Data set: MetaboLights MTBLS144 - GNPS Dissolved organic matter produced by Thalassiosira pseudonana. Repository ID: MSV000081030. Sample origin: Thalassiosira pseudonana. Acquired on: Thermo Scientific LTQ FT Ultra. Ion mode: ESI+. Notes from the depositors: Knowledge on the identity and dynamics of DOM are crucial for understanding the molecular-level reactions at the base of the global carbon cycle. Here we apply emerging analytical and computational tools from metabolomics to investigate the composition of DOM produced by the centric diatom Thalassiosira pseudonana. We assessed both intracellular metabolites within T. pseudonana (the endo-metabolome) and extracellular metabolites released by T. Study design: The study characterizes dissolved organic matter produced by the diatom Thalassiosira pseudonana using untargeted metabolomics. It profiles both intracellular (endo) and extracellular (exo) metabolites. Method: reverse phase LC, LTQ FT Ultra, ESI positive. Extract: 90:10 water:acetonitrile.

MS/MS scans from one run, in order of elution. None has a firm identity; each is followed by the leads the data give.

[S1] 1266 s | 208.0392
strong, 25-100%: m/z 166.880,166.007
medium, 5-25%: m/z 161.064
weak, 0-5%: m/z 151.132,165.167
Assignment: Reads as inorganic or metal-containing ion. This scan alone may not settle the call.

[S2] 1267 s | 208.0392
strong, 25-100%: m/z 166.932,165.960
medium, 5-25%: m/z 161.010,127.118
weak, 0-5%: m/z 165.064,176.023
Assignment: Reads as inorganic or metal-containing ion.

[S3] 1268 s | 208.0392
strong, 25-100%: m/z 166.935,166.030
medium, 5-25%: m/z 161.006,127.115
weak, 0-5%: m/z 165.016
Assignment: Reads as inorganic or metal-containing ion. This scan alone may not settle the call.
